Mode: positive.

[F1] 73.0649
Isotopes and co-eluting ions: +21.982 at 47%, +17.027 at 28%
(53.0392,45) / (55.0546,1000) C4H7+ loss of H2O / (73.0650,215) C4H9O+ (precursor)
-> Ion formula C4H9O+; adduct and structure open. tR 13.7 min. Energy setting: 30.
Possible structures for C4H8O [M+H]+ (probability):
2-methylpropanal, CC(C)C=O (0.14)
Butanone, CCC(C)=O (0.08)
Butanal, CCCC=O (0.04)
something else (0.74)

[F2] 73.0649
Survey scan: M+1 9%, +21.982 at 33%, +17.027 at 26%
(55.0546,1000) C4H7+ loss of H2O / (73.0648,298) C4H9O+ (precursor)
-> Ion formula C4H9O+; adduct and structure open. tR 13.7 min. Energy setting: 30.
Possible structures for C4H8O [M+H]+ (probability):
2-methylpropanal, CC(C)C=O (0.14)
Butanone, CCC(C)=O (0.08)
Butanal, CCCC=O (0.04)
something else (0.74)

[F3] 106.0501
(60.0447,1000) C2H6NO+ loss of CH2O2 / (64.9275,297) / (88.0393,191) C3H6NO2+ loss of H2O / (102.8705,41) / (106.0496,52) C3H8NO3+ (precursor)
-> [M+H]+ of C3H7NO3; best candidate, uncertain: SERINE, NC(CO)C(=O)O. Class: Carboxylic acids and derivatives. tR 13.8 min. Energy setting: 30.
Possible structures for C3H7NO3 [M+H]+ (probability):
SERINE, NC(CO)C(=O)O (0.62)
something else (0.38)

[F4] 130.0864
(57.0701,40) C4H9+ loss of C2H3NO2 / (74.0965,49) C4H12N+ loss of C2O2 / (84.0445,1000) C4H6NO+ loss of C2H6O
-> [M+H]+ of C6H11NO2; best candidate, uncertain: Pipecolic acid, O=C(O)C1CCCCN1. Class: Carboxylic acids and derivatives. The spectrum may be mixed. tR 13.6 min. Energy setting: 30.
Possible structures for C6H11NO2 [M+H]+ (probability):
Pipecolic acid, O=C(O)C1CCCCN1 (0.64)
something else (0.36)

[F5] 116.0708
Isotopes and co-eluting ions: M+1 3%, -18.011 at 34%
(70.0653,1000) C4H8N+ pyrrolinium (proline/pyrrolidine immonium) / (116.0708,281) C5H10NO2+ (precursor)
-> Likely Proline, O=C(O)C1CCCN1 (C5H9NO2, [M+H]+). A better scan would help confirm this. tR 13.7 min. Energy setting: 30.
Possible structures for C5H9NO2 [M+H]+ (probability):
Proline, O=C(O)C1CCCN1 (0.89)
something else (0.11)

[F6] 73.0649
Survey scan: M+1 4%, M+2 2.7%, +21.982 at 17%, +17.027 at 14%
(55.0546,1000) C4H7+ loss of H2O / (73.0649,255) C4H9O+ (precursor)
-> C4H9O+; most likely C4H8O as [M+H]+. No structure assigned. Class: Organooxygen compounds. tR 14.0 min. Energy setting: 30.
Possible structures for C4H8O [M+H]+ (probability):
Butanone, CCC(C)=O (0.47)
2-methylpropanal, CC(C)C=O (0.11)
something else (0.42)

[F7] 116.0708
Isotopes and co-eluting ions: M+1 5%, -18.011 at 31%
(70.0653,1000) C4H8N+ pyrrolinium (proline/pyrrolidine immonium) / (116.0708,259) C5H10NO2+ (precursor)
-> Best structure, with high confidence: Proline, O=C(O)C1CCCN1 (C5H9NO2, [M+H]+). Class: Carboxylic acids and derivatives. A better scan would help confirm this. tR 13.6 min. Energy setting: 30.
Possible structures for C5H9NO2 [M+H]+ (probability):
Proline, O=C(O)C1CCCN1 (0.90)
something else (0.10)

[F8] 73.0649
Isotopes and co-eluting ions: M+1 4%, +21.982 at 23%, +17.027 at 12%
(55.0546,1000) C4H7+ loss of H2O / (73.0650,230) C4H9O+ (precursor)
-> C4H9O+; most likely C4H8O as [M+H]+. No structure assigned. tR 13.9 min. Energy setting: 30.
Possible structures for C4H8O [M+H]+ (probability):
Butanal, CCCC=O (0.18)
2-methylpropanal, CC(C)C=O (0.09)
Butanone, CCC(C)=O (0.07)
Cyclobutanol, OC1CCC1 (0.05)
Tetrahydrofuran, C1CCOC1 (0.03)
something else (0.58)

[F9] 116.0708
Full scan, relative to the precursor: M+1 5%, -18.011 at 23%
(70.0653,1000) C4H8N+ loss of CH2O2 / (116.0708,255) C5H10NO2+ (precursor)
-> C5H10NO2+; most likely C5H9NO2 as [M+H]+. No structure assigned. Class: Carboxylic acids and derivatives. tR 13.8 min. Energy setting: 30.
Possible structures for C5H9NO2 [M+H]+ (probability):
Proline, O=C(O)C1CCCN1 (0.36)
something else (0.64)

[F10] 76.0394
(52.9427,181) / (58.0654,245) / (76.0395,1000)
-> Ion formula C2H6NO2+; adduct and structure open. A better scan would help confirm this. tR 13.8 min. Energy setting: 30.

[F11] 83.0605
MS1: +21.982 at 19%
(55.0547,63) / (56.0499,76) C3H6N+ loss of HCN / (83.0605,1000) C4H7N2+ (precursor)
-> C4H7N2+; most likely C4H6N2 as [M+H]+. No structure assigned. tR 13.9 min. Energy setting: 30.
Possible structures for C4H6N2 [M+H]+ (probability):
Fomepizole, Cc1cn[nH]c1 (0.21)
4-methylimidazole, Cc1cnc[nH]1 (0.05)
N-methylpyrazole, Cn1cccn1 (0.04)
5-methyl-1H-pyrazole, Cc1ccn[nH]1 (0.03)
1-Methylimidazole, Cn1ccnc1 (0.03)
something else (0.64)

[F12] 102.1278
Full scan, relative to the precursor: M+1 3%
(56.0498,62) / (58.0655,99) C3H8N+ loss of C3H8 / (60.0447,84) / (72.0808,38) C4H10N+ loss of C2H6 / (74.0239,17) / (74.0600,19) / (74.0965,179) C4H12N+ loss of C2H4 / (84.0444,19) / (85.0286,66) / (102.1279,1000) C6H16N+ (precursor)
-> [M+H]+ of C6H15N; best candidate, uncertain: Triethylamine, CCN(CC)CC. tR 13.7 min. Energy setting: 30.
Possible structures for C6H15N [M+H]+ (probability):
Triethylamine, CCN(CC)CC (0.70)
hexylamine, CCCCCCN (0.05)
something else (0.25)

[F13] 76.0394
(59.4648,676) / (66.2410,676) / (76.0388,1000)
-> Ion formula C2H6NO2+; adduct and structure open. A better scan would help confirm this. Some main peaks are unassigned, so the spectrum may be mixed. tR 14.0 min. Energy setting: 30.

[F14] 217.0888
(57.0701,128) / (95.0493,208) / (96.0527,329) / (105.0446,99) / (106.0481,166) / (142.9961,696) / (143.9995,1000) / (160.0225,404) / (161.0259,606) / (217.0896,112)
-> Likely magnesium adduct ion: MgC4H16N3O4Na+. tR 13.7 min. Energy setting: 30.

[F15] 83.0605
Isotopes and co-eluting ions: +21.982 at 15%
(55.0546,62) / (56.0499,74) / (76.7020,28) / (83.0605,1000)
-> C4H7N2+; most likely C4H6N2 as [M+H]+. No structure assigned. tR 14.0 min. Energy setting: 30.

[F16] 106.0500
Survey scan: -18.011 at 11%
(60.0447,1000) C2H6NO+ loss of CH2O2 / (64.9275,280) / (88.0394,153) C3H6NO2+ loss of H2O
-> [M+H]+ of C3H7NO3; best candidate, uncertain: SERINE, NC(CO)C(=O)O. tR 13.9 min. Energy setting: 30.
Possible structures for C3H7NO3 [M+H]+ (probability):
SERINE, NC(CO)C(=O)O (0.62)
something else (0.38)

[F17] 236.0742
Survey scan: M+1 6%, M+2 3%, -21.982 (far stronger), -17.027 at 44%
(60.5534,54) / (67.4100,51) / (141.0004,211) C6H5O2S+ (*S(=O)(=O)c1ccccc1) / (156.3036,66) / (164.5879,70) / (216.8039,132) / (219.0478,1000) C12H11O2S+ loss of NH3
-> Likely Diphenylsulfone, O=S(=O)(c1ccccc1)c1ccccc1 (C12H10O2S, [M+NH4]+). tR 13.6 min. Energy setting: 30.
Possible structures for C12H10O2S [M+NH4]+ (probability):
Diphenylsulfone, O=S(=O)(c1ccccc1)c1ccccc1 (0.80)
something else (0.20)

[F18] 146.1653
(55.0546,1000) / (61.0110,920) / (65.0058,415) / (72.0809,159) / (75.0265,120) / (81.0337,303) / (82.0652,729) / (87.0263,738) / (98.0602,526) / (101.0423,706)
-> [M+H]+ of C7H19N3; best candidate, uncertain: spermidine, NCCCCNCCCN. Some main peaks are unassigned, so the spectrum may be mixed. The spectrum may be mixed. tR 13.7 min. Energy setting: 30.

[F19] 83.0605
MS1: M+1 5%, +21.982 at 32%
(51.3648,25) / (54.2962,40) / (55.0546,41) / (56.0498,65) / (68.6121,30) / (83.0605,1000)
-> C4H7N2+; most likely C4H6N2 as [M+H]+. No structure assigned. tR 13.7 min. Energy setting: 30.

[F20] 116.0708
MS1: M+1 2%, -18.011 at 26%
(70.0653,1000) C4H8N+ pyrrolinium (proline/pyrrolidine immonium) / (116.0706,247) C5H10NO2+ (precursor)
-> Likely Proline, O=C(O)C1CCCN1 (C5H9NO2, [M+H]+). Class: Carboxylic acids and derivatives. A better scan would help confirm this. tR 13.8 min. Energy setting: 30.
Possible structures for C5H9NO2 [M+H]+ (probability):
Proline, O=C(O)C1CCCN1 (0.84)
something else (0.16)

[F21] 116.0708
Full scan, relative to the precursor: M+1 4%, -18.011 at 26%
(70.0653,1000) C4H8N+ loss of CH2O2 / (116.0708,274) C5H10NO2+ (precursor)
-> C5H10NO2+; most likely C5H9NO2 as [M+H]+. No structure assigned. Class: Carboxylic acids and derivatives. A better scan would help confirm this. tR 13.9 min. Energy setting: 30.
Possible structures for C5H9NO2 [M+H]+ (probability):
Proline, O=C(O)C1CCCN1 (0.32)
something else (0.68)

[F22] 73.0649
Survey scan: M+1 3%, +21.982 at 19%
(55.0546,1000) C4H7+ loss of H2O / (73.0650,295) C4H9O+ (precursor)
-> Ion formula C4H9O+; adduct and structure open. tR 14.0 min. Energy setting: 30.
Possible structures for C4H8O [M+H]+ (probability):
2-methylpropanal, CC(C)C=O (0.14)
Butanone, CCC(C)=O (0.08)
Butanal, CCCC=O (0.04)
something else (0.74)

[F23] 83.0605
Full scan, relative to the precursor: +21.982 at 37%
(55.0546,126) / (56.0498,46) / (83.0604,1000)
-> C4H7N2+; most likely C4H6N2 as [M+H]+. No structure assigned. tR 13.8 min. Energy setting: 30.

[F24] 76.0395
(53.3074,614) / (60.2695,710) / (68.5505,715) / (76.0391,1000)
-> Ion formula probably C2H6NO2+. A better scan would help confirm this. Some main peaks are unassigned, so the spectrum may be mixed. tR 13.7 min. Energy setting: 30.

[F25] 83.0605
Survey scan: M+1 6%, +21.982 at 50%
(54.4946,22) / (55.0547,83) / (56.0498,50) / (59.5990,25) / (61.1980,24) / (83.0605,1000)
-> C4H7N2+; most likely C4H6N2 as [M+H]+. No structure assigned. tR 13.7 min. Energy setting: 30.

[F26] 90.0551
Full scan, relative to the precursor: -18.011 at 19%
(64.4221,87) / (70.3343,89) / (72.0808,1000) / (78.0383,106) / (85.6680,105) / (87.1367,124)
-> Ion formula C3H8NO2+; adduct and structure open. A better scan would help confirm this. Some main peaks are unassigned, so the spectrum may be mixed. tR 13.7 min. Energy setting: 30.

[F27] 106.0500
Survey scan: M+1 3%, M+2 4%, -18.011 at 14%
(60.0447,1000) C2H6NO+ loss of CH2O2 / (64.9274,283) / (88.0394,196) C3H6NO2+ loss of H2O / (91.5898,41)
-> [M+H]+ of C3H7NO3; best candidate, uncertain: SERINE, NC(CO)C(=O)O. Class: Carboxylic acids and derivatives. tR 13.7 min. Energy setting: 30.
Possible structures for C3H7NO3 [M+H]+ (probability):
SERINE, NC(CO)C(=O)O (0.62)
something else (0.38)

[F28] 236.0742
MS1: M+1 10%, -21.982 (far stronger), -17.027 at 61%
(67.1795,118) / (131.1062,115) / (134.4276,108) / (141.0004,221) C6H5O2S+ loss of C6H9N / (219.0472,1000) C12H11O2S+ loss of NH3
-> Ion formula C12H14NO2S+; adduct and structure open. tR 14.0 min. Energy setting: 30.

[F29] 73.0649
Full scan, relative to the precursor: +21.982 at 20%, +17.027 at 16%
(55.0546,1000) C4H7+ loss of H2O / (73.0649,220) C4H9O+ (precursor)
-> Ion formula C4H9O+; adduct and structure open. tR 13.8 min. Energy setting: 30.
Possible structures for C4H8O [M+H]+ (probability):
Butanone, CCC(C)=O (0.15)
2-methylpropanal, CC(C)C=O (0.14)
Butanal, CCCC=O (0.04)
something else (0.67)

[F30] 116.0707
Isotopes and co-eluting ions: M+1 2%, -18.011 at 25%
(70.0653,1000) C4H8N+ loss of CH2O2 / (116.0710,229) C5H10NO2+ (precursor)
-> Ion formula C5H10NO2+; adduct and structure open. Class: Carboxylic acids and derivatives. A better scan would help confirm this. tR 14.0 min. Energy setting: 30.
Possible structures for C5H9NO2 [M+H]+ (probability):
Proline, O=C(O)C1CCCN1 (0.13)
something else (0.87)

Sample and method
Sample origin: Arabidopsis thaliana
MS platform: Thermo Q Exactive HF hybrid Orbitrap
Method: HILIC amide, positive mode
Material: plant tissue
Dataset: Arabidopsis Nit1 knockout metabolomics
